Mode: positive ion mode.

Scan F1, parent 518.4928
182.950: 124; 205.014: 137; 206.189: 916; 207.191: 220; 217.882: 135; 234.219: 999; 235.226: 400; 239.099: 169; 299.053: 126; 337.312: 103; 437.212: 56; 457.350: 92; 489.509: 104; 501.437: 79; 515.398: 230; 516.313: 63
Tentative composition C34H64NO2+. This scan alone may not settle the call. tR 10.6 min.

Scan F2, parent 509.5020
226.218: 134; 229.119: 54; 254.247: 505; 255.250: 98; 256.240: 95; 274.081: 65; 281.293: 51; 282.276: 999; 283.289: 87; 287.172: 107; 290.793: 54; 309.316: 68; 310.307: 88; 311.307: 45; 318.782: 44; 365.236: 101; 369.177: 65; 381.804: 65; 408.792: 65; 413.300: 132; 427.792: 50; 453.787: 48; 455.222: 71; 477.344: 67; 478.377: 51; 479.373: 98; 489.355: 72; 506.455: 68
Tentative composition C32H65N2O2+. This scan alone may not settle the call. Some main peaks are unassigned, so the spectrum may be mixed. tR 10.6 min.

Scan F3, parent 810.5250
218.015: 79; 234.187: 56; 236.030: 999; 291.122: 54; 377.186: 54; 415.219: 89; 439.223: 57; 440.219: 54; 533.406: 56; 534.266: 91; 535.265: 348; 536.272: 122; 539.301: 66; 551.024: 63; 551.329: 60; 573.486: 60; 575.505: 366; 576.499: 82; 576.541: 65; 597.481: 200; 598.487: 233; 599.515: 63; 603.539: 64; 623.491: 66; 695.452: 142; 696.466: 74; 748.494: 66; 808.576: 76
Likely the lipid PS 36:2 (C42H78NO10P, [M+Na]+). tR 10.7 min.
Peak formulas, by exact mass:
  576.499: C36H66NO4+
  575.505: C37H67O4+
  551.329: C25H53NaO9P+
  536.272: C26H44NNaO7P+
  291.122: C16H19O5+
  236.030: C5H12NNaO6P+

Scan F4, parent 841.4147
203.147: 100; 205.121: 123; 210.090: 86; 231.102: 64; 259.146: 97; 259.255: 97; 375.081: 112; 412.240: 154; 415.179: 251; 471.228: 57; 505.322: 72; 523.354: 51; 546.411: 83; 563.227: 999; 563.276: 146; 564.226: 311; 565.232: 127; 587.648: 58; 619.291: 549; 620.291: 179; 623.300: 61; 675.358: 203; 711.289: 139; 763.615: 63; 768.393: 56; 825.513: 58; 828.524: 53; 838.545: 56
Tentatively CC(C)(C)c1cc(CCC(=O)OCC(COC(=O)CCc2ccc(O)cc2)(COC(=O)CCc2ccc(O)cc2)COC(=O)CCc2ccc(O)cc2)cc(C(C)(C)C)c1O (C49H60O12, [M+H]+). This scan alone may not settle the call. tR 10.8 min.
Possible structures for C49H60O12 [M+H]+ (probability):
  CC(C)(C)c1cc(CCC(=O)OCC(COC(=O)CCc2ccc(O)cc2)(COC(=O)CCc2ccc(O)cc2)COC(=O)CCc2ccc(O)cc2)cc(C(C)(C)C)c1O, p=59%
  something else, p=41%
Peak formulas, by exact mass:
  623.300: C39H43O7+
  619.291: C36H43O9+
  563.227: C32H35O9+
  415.179: C16H31O12+
  412.240: C29H32O2+•
  231.102: C14H15O3+
  205.121: C13H17O2+

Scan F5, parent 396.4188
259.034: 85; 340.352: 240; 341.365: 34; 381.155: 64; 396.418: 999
Tentative composition C26H54NO+. tR 10.8 min.

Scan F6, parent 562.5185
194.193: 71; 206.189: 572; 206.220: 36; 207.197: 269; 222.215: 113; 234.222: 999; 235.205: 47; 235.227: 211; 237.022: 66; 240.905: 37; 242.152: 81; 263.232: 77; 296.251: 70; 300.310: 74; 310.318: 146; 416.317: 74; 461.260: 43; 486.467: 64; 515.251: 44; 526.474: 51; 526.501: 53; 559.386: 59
Likely the lipid Cer 36:3;O2 (C36H67NO3, [M+H]+). tR 10.8 min.
Peak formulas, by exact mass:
  486.467: C33H60NO+ (C3H8O2 lost)
  235.205: C16H27O+
  234.222: C16H28N+

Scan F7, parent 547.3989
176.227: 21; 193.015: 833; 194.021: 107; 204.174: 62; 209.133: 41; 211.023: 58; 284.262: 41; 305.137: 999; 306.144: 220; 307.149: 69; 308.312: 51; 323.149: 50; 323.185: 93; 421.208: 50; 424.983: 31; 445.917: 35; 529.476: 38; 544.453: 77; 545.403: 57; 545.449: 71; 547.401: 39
Composition C33H55O6+; not identified further. This scan alone may not settle the call. tR 10.8 min.

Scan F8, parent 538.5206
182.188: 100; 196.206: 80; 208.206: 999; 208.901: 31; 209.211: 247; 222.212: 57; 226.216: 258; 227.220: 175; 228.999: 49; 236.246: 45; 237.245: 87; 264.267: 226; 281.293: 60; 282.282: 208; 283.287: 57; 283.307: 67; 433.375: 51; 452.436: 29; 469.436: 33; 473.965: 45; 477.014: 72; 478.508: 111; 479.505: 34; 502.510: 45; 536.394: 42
Tentative composition C34H68NO3+. Likely class: Sphingolipids. tR 10.9 min.
Peak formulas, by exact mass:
  264.267: C18H34N+
  226.216: C14H28NO+
  208.206: C14H26N+
  196.206: C13H26N+

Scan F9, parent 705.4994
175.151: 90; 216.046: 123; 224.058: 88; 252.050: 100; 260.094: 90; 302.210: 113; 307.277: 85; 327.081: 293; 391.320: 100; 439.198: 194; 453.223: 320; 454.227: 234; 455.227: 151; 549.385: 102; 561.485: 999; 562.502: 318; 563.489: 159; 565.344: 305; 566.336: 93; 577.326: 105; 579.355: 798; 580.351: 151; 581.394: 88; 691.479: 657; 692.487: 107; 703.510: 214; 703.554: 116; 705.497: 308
Tentative composition C45H70O4P+. This scan alone may not settle the call. tR 11.0 min.

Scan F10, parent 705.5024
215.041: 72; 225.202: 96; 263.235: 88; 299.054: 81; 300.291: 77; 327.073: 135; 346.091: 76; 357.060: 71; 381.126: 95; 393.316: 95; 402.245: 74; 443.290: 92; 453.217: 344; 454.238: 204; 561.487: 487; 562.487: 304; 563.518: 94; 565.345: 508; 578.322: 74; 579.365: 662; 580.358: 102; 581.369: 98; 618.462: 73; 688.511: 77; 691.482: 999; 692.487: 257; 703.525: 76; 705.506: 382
Tentative composition C45H70O4P+. This scan alone may not settle the call. tR 11.0 min.

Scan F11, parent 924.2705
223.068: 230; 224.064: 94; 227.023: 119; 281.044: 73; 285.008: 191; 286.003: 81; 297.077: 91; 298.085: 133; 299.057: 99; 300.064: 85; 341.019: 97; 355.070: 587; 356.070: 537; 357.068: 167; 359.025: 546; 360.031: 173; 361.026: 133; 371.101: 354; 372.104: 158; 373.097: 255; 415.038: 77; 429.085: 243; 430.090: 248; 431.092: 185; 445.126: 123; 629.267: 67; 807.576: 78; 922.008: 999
Reads as siloxane background ion. tR 11.0 min.

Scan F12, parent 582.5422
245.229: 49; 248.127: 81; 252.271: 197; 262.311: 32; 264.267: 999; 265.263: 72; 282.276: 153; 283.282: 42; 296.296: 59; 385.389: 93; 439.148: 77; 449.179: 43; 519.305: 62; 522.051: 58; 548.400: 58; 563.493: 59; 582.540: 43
Tentatively the lipid Cer 36:1;O3 (C36H71NO4, [M+H]+). This scan alone may not settle the call. tR 11.1 min.
Peak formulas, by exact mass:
  582.540: precursor
  296.296: C19H38NO+
  264.267: C18H34N+

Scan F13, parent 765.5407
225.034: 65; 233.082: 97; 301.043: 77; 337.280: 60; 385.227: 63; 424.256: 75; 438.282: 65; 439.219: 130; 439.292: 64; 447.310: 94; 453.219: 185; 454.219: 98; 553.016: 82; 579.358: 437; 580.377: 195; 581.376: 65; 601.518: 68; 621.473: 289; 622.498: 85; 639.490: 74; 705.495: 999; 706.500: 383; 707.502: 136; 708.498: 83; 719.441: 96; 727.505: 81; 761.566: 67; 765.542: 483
Tentative composition C42H79NaO8P+. Another ion of the same compound would help confirm this. Some main peaks are unassigned, so the spectrum may be mixed. tR 11.2 min.

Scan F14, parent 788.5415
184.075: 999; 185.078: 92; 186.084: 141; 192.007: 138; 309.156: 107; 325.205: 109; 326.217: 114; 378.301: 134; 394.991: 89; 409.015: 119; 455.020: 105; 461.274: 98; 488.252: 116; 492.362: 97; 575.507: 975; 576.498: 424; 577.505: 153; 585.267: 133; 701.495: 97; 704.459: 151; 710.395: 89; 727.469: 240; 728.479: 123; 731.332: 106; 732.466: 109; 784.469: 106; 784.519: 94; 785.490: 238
Tentative composition C42H79NO10P+. tR 11.2 min.
Peak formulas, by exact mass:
  704.459: C37H69O10P+•
  577.505: C33H69O7+
  576.498: C36H66NO4+
  575.507: C40H65NO+•
  492.362: C29H51NO3P+
  488.252: C24H41O8P+•
  378.301: C23H40NO3+
  326.217: C14H32NO7+
  325.205: C21H27NO2+•
  309.156: C16H23NO5+•
  184.075: C12H10NO+

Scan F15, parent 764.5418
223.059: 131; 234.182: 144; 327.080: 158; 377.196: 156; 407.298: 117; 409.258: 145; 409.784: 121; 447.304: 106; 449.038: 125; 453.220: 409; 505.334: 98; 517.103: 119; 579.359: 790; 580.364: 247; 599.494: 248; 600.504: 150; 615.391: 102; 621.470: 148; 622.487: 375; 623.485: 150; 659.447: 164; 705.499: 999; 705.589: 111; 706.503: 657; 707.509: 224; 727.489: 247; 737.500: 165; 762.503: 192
Tentative composition C40H79NO10P+. This scan alone may not settle the call. tR 11.3 min.

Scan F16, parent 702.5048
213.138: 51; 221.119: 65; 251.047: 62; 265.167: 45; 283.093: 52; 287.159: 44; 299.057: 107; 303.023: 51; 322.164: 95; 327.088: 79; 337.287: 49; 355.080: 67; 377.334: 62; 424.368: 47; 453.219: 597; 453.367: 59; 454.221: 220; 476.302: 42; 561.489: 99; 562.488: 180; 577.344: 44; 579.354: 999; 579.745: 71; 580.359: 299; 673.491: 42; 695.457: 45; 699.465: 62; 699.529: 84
Tentative composition C38H73NO8P+. Some main peaks are unassigned, so the spectrum may be mixed. tR 11.3 min.

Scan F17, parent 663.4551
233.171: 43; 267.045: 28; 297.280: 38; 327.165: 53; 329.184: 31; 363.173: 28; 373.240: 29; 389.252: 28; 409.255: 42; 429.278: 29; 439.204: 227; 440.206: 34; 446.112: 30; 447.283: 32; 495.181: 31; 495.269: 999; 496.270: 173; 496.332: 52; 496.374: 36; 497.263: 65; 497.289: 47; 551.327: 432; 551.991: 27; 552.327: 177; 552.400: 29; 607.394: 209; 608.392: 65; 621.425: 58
Composition C42H64O4P+; not identified further. This scan alone may not settle the call. tR 11.3 min.

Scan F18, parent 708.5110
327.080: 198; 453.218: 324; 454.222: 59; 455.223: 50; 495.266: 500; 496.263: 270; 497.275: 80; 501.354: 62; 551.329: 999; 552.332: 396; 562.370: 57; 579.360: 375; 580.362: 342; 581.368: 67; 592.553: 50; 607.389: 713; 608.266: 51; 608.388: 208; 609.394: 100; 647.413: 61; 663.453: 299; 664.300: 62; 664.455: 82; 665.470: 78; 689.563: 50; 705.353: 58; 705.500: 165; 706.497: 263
Losses from the precursor: C2H7N to 663.453. Ranked ion formulas (unconfirmed): C44H71NO4P+ 0.08. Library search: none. tR 11.4 min.

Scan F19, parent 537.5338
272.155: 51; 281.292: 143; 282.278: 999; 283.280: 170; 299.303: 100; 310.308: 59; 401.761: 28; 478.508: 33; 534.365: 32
Tentatively N-[2-(hexadecanoylamino)ethyl]hexadecanamide, CCCCCCCCCCCCCCCC(=O)NCCNC(=O)CCCCCCCCCCCCCCC or a related isomer (C34H68N2O2, [M+H]+). Likely class: Fatty Acyls. This scan alone may not settle the call. tR 11.4 min.
Possible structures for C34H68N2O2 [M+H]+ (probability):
  N-[2-(hexadecanoylamino)ethyl]hexadecanamide, CCCCCCCCCCCCCCCC(=O)NCCNC(=O)CCCCCCCCCCCCCCC, p=53%
  something else, p=47%
Peak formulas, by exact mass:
  282.278: C18H36NO+

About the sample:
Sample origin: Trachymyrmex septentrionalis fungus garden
Mass spectrometer: maXis
Run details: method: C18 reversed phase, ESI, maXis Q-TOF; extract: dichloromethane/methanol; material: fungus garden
Title: NSF T septentrionalis Fungus Gardens Extracts 01
